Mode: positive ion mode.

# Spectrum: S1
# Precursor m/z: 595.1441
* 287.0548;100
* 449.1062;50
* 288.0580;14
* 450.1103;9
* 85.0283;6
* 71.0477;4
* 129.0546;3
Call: Assigned ions: 287.0548 C15H11O6+, 85.0283 C4H5O2+. Likely formula C30H26O13 ([M+H]+, ion C30H27O13+). It comes off at 5.7 min.
Possible structures for C30H26O13 [M+H]+ (probability): Tiliroside, O=C(C=Cc1ccc(O)cc1)OCC1OC(Oc2c(-c3ccc(O)cc3)oc3cc(O)cc(O)c3c2=O)C(O)C(O)C1O: 10% | buddlenoid A, O=C(C=Cc1ccc(O)cc1)OCC1OC(Oc2cc(O)c3c(=O)c(O)c(-c4ccc(O)cc4)oc3c2)C(O)C(O)C1O: 5% | O=C(C=Cc1ccc(O)cc1)OCC1OC(Oc2cc3c(O)cc(=O)cc-3oc2-c2ccc(O)c(O)c2)C(O)C(O)C1O: 4% | 7-O-(4-Hydroxycinnamoyl) astragalin, O=C(C=Cc1ccc(O)cc1)Oc1cc(O)c2c(=O)c(OC3OC(CO)C(O)C(O)C3O)c(-c3ccc(O)cc3)oc2c1: 3% | other: 78%

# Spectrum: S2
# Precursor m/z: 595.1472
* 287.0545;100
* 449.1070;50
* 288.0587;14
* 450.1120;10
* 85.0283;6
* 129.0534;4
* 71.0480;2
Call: Main product ions: 449.1070 C21H21O11+, 287.0545 C15H11O6+, 129.0534 C6H9O3+, 85.0283 C4H5O2+. Likely formula C30H26O13 ([M+H]+, ion C30H27O13+). Class: Flavonoids. It comes off at 5.7 min.
Possible structures for C30H26O13 [M+H]+ (probability): Tiliroside, O=C(C=Cc1ccc(O)cc1)OCC1OC(Oc2c(-c3ccc(O)cc3)oc3cc(O)cc(O)c3c2=O)C(O)C(O)C1O: 10% | buddlenoid A, O=C(C=Cc1ccc(O)cc1)OCC1OC(Oc2cc(O)c3c(=O)c(O)c(-c4ccc(O)cc4)oc3c2)C(O)C(O)C1O: 5% | O=C(C=Cc1ccc(O)cc1)OCC1OC(Oc2cc3c(O)cc(=O)cc-3oc2-c2ccc(O)c(O)c2)C(O)C(O)C1O: 4% | 7-O-(4-Hydroxycinnamoyl) astragalin, O=C(C=Cc1ccc(O)cc1)Oc1cc(O)c2c(=O)c(OC3OC(CO)C(O)C(O)C3O)c(-c3ccc(O)cc3)oc2c1: 3% | other: 78%

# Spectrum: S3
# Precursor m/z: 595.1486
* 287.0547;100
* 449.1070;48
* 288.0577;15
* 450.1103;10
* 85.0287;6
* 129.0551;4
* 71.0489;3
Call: Assigned ions: 449.1070 C21H21O11+, 287.0547 C15H11O6+, 85.0287 C4H5O2+. Likely formula C30H26O13 ([M+H]+, ion C30H27O13+). It comes off at 5.7 min.
Possible structures for C30H26O13 [M+H]+ (probability): Tiliroside, O=C(C=Cc1ccc(O)cc1)OCC1OC(Oc2c(-c3ccc(O)cc3)oc3cc(O)cc(O)c3c2=O)C(O)C(O)C1O: 10% | buddlenoid A, O=C(C=Cc1ccc(O)cc1)OCC1OC(Oc2cc(O)c3c(=O)c(O)c(-c4ccc(O)cc4)oc3c2)C(O)C(O)C1O: 5% | O=C(C=Cc1ccc(O)cc1)OCC1OC(Oc2cc3c(O)cc(=O)cc-3oc2-c2ccc(O)c(O)c2)C(O)C(O)C1O: 4% | 7-O-(4-Hydroxycinnamoyl) astragalin, O=C(C=Cc1ccc(O)cc1)Oc1cc(O)c2c(=O)c(OC3OC(CO)C(O)C(O)C3O)c(-c3ccc(O)cc3)oc2c1: 3% | other: 78%

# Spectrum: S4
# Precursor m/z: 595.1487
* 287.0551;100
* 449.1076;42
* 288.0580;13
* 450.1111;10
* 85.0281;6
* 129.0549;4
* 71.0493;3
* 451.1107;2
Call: Assigned ions: 449.1076 C21H21O11+, 287.0551 C15H11O6+. Likely formula C30H26O13 ([M+H]+, ion C30H27O13+). It comes off at 5.7 min.
Possible structures for C30H26O13 [M+H]+ (probability): Tiliroside, O=C(C=Cc1ccc(O)cc1)OCC1OC(Oc2c(-c3ccc(O)cc3)oc3cc(O)cc(O)c3c2=O)C(O)C(O)C1O: 10% | buddlenoid A, O=C(C=Cc1ccc(O)cc1)OCC1OC(Oc2cc(O)c3c(=O)c(O)c(-c4ccc(O)cc4)oc3c2)C(O)C(O)C1O: 5% | O=C(C=Cc1ccc(O)cc1)OCC1OC(Oc2cc3c(O)cc(=O)cc-3oc2-c2ccc(O)c(O)c2)C(O)C(O)C1O: 4% | 7-O-(4-Hydroxycinnamoyl) astragalin, O=C(C=Cc1ccc(O)cc1)Oc1cc(O)c2c(=O)c(OC3OC(CO)C(O)C(O)C3O)c(-c3ccc(O)cc3)oc2c1: 3% | other: 78%

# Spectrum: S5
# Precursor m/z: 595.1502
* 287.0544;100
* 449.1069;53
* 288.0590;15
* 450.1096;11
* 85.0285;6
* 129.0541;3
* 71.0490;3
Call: Fragment formulas: 449.1069 C21H21O11+, 287.0544 C15H11O6+. Likely formula C30H26O13 ([M+H]+, ion C30H27O13+). It comes off at 5.7 min.
Possible structures for C30H26O13 [M+H]+ (probability): Tiliroside, O=C(C=Cc1ccc(O)cc1)OCC1OC(Oc2c(-c3ccc(O)cc3)oc3cc(O)cc(O)c3c2=O)C(O)C(O)C1O: 10% | buddlenoid A, O=C(C=Cc1ccc(O)cc1)OCC1OC(Oc2cc(O)c3c(=O)c(O)c(-c4ccc(O)cc4)oc3c2)C(O)C(O)C1O: 5% | O=C(C=Cc1ccc(O)cc1)OCC1OC(Oc2cc3c(O)cc(=O)cc-3oc2-c2ccc(O)c(O)c2)C(O)C(O)C1O: 4% | 7-O-(4-Hydroxycinnamoyl) astragalin, O=C(C=Cc1ccc(O)cc1)Oc1cc(O)c2c(=O)c(OC3OC(CO)C(O)C(O)C3O)c(-c3ccc(O)cc3)oc2c1: 3% | other: 78%

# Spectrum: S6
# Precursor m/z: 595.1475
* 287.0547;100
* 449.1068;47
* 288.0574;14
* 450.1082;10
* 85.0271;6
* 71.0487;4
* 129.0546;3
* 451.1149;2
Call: Peaks explained: 287.0547 C15H11O6+, 85.0271 C4H5O2+. Likely formula C30H26O13 ([M+H]+, ion C30H27O13+). It comes off at 5.8 min.
Possible structures for C30H26O13 [M+H]+ (probability): Tiliroside, O=C(C=Cc1ccc(O)cc1)OCC1OC(Oc2c(-c3ccc(O)cc3)oc3cc(O)cc(O)c3c2=O)C(O)C(O)C1O: 10% | buddlenoid A, O=C(C=Cc1ccc(O)cc1)OCC1OC(Oc2cc(O)c3c(=O)c(O)c(-c4ccc(O)cc4)oc3c2)C(O)C(O)C1O: 5% | O=C(C=Cc1ccc(O)cc1)OCC1OC(Oc2cc3c(O)cc(=O)cc-3oc2-c2ccc(O)c(O)c2)C(O)C(O)C1O: 4% | 7-O-(4-Hydroxycinnamoyl) astragalin, O=C(C=Cc1ccc(O)cc1)Oc1cc(O)c2c(=O)c(OC3OC(CO)C(O)C(O)C3O)c(-c3ccc(O)cc3)oc2c1: 3% | other: 78%

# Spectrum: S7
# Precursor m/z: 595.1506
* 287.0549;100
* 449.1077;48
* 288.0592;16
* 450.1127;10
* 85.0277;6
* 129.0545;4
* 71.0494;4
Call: Fragments: 449.1077 C21H21O11+, 287.0549 C15H11O6+, 129.0545 C6H9O3+, 85.0277 C4H5O2+. Likely formula C30H26O13 ([M+H]+, ion C30H27O13+). It comes off at 5.8 min.
Possible structures for C30H26O13 [M+H]+ (probability): Tiliroside, O=C(C=Cc1ccc(O)cc1)OCC1OC(Oc2c(-c3ccc(O)cc3)oc3cc(O)cc(O)c3c2=O)C(O)C(O)C1O: 10% | buddlenoid A, O=C(C=Cc1ccc(O)cc1)OCC1OC(Oc2cc(O)c3c(=O)c(O)c(-c4ccc(O)cc4)oc3c2)C(O)C(O)C1O: 5% | O=C(C=Cc1ccc(O)cc1)OCC1OC(Oc2cc3c(O)cc(=O)cc-3oc2-c2ccc(O)c(O)c2)C(O)C(O)C1O: 4% | 7-O-(4-Hydroxycinnamoyl) astragalin, O=C(C=Cc1ccc(O)cc1)Oc1cc(O)c2c(=O)c(OC3OC(CO)C(O)C(O)C3O)c(-c3ccc(O)cc3)oc2c1: 3% | other: 78%

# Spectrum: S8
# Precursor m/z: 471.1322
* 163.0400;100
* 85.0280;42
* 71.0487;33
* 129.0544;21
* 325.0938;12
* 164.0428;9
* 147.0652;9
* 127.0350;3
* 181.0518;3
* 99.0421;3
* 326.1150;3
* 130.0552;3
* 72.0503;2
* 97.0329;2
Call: Likely metal adduct ion. It comes off at 5.8 min.

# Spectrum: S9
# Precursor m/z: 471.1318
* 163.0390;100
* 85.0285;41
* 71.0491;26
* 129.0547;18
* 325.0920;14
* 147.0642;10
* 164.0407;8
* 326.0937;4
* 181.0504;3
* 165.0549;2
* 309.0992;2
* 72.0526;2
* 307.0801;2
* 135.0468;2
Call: Likely metal adduct ion. It comes off at 5.9 min.

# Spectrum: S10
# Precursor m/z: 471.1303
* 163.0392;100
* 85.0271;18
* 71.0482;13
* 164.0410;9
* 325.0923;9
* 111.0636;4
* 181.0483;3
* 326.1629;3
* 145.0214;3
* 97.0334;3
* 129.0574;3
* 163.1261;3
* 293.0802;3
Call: Likely metal adduct ion. It comes off at 6.3 min.

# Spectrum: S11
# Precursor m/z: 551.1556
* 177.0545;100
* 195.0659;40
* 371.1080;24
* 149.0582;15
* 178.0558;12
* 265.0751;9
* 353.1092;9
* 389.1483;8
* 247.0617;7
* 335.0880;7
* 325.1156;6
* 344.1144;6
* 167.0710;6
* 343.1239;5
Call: Best ion formula, uncertain: C22H31O16+. Another ion of the same compound would help confirm this. It comes off at 7.1 min.

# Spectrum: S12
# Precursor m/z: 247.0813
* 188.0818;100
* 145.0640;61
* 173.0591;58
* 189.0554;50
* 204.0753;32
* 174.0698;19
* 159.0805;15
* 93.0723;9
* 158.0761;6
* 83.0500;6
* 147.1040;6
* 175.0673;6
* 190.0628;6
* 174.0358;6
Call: Likely calcium adduct ion: CaC7H20O5Na+. It comes off at 8.1 min.

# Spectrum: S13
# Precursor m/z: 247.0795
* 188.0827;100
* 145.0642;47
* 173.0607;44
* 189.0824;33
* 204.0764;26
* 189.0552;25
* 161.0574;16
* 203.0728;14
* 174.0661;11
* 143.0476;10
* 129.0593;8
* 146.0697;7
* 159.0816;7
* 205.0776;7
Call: Likely calcium adduct ion: CaC7H20O5Na+. It comes off at 8.1 min.

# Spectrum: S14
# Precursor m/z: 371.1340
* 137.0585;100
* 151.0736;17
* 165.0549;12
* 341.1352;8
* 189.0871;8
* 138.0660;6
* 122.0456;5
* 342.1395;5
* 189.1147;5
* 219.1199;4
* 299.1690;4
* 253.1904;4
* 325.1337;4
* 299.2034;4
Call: Peaks explained: 165.0549 C9H9O3+, 151.0736 C9H11O2+, 137.0585 C8H9O2+. Best ion formula, uncertain: C17H23O9+. It comes off at 8.2 min.

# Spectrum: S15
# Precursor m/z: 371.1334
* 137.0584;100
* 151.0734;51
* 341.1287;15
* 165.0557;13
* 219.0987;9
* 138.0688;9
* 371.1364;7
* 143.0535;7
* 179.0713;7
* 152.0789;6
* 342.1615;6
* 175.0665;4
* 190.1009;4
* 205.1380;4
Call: Peaks explained: 151.0734 C9H11O2+, 137.0584 C8H9O2+. Best ion formula, uncertain: C17H23O9+. It comes off at 8.3 min.

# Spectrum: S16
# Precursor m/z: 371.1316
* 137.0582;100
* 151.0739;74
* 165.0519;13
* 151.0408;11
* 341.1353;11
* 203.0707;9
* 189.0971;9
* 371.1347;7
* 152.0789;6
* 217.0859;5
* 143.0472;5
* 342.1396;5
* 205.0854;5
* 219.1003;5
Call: Fragments: 217.0859 C13H13O3+, 205.0854 C12H13O3+, 203.0707 C12H11O3+, 151.0739 C9H11O2+, 143.0472 C10H7O+, 137.0582 C8H9O2+. Best ion formula, uncertain: C17H23O9+. It comes off at 8.3 min.

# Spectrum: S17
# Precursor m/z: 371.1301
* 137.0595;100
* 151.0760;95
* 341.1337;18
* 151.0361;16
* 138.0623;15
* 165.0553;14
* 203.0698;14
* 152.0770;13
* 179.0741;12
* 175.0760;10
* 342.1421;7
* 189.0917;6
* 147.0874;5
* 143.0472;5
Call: Assigned ions: 203.0698 C12H11O3+, 189.0917 C12H13O2+, 175.0760 C11H11O2+, 165.0553 C9H9O3+, 151.0760 C9H11O2+, 137.0595 C8H9O2+. Best ion formula, uncertain: C17H23O9+. It comes off at 8.3 min.

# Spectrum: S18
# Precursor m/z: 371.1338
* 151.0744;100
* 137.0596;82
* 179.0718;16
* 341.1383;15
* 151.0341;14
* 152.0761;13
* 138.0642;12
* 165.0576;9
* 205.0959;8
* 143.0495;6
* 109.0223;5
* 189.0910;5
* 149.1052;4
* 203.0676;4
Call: Fragment formulas: 179.0718 C10H11O3+, 151.0744 C9H11O2+, 143.0495 C10H7O+, 137.0596 C8H9O2+. Best ion formula, uncertain: C17H23O9+. It comes off at 8.3 min.

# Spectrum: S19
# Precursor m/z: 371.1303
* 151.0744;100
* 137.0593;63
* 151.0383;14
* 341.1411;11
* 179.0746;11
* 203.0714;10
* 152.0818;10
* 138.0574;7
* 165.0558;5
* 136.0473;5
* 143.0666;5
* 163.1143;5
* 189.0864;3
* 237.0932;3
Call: Fragment formulas: 203.0714 C12H11O3+, 151.0744 C9H11O2+, 151.0383 C8H7O3+, 137.0593 C8H9O2+. Best ion formula, uncertain: C17H23O9+. It comes off at 8.4 min.

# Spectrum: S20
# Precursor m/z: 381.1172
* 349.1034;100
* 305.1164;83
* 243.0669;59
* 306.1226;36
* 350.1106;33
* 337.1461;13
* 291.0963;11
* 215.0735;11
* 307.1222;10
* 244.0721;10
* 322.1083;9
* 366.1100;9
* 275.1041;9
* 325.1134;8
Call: Likely metal adduct ion. It comes off at 9.8 min.

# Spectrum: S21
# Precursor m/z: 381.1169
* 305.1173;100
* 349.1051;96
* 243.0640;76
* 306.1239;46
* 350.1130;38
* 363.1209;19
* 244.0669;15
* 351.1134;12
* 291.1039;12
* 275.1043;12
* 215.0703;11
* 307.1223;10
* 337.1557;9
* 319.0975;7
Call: Likely metal adduct ion. It comes off at 9.8 min.

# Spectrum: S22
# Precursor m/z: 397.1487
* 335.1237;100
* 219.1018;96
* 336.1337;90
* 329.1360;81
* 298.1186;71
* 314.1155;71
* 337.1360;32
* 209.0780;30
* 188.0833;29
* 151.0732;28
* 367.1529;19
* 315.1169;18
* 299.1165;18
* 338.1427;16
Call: Best ion formula, uncertain: C19H25O9+. This spectrum alone may not be enough to confirm it. Much of the strong signal is not assigned to this ion. It comes off at 9.9 min.

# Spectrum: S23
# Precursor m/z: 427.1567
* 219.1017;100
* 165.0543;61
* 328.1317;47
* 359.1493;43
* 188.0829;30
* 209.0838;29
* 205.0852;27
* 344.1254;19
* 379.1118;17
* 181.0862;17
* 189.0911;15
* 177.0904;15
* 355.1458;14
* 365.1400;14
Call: Likely calcium adduct ion: CaC18H29NO8+. It comes off at 10.2 min.

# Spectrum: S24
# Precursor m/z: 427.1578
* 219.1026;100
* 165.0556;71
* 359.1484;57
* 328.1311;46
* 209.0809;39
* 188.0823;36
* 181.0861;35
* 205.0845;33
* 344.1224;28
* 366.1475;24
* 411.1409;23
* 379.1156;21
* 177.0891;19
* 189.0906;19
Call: Likely calcium adduct ion: CaC18H29NO8+. It comes off at 10.3 min.

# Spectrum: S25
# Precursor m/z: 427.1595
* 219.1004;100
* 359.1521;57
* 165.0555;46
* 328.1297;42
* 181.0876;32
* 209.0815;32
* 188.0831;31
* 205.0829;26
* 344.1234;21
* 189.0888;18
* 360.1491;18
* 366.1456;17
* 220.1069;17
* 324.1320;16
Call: Likely calcium adduct ion: CaC18H29NO8+. It comes off at 10.3 min.

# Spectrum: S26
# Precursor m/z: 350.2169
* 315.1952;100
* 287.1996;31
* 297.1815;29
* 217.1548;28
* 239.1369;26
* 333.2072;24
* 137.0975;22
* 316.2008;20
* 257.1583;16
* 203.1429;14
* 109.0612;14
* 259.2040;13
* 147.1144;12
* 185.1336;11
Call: Best ion formula, uncertain: C16H32NO7+. This spectrum alone may not be enough to confirm it. Much of the strong signal is not assigned to this ion. It comes off at 11.3 min.

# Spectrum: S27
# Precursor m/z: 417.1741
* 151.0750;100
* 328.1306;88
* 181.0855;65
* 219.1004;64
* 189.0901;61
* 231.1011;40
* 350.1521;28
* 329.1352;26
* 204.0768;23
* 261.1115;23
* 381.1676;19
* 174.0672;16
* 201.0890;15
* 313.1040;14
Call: Best ion formula, uncertain: C19H29O10+. This spectrum alone may not be enough to confirm it. It comes off at 11.7 min.

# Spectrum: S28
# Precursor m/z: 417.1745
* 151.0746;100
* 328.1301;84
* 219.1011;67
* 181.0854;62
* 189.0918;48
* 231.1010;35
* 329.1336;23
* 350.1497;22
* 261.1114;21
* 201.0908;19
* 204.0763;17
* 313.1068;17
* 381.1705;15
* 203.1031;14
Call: Best ion formula, uncertain: C19H29O10+. This spectrum alone may not be enough to confirm it. It comes off at 11.8 min.

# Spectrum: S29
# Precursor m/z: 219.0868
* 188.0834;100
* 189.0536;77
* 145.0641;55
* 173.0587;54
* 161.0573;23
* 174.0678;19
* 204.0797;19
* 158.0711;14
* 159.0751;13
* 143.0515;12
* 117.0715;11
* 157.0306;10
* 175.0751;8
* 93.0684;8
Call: Likely calcium adduct ion: CaC8H19O4+. It comes off at 11.8 min.

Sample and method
Organism: Eremophila perglandulosa
Mass spectrometer: micrOTOF-Q II
Phylogenetic clade: h
Material: leaf extract
Setting: eremean
Study: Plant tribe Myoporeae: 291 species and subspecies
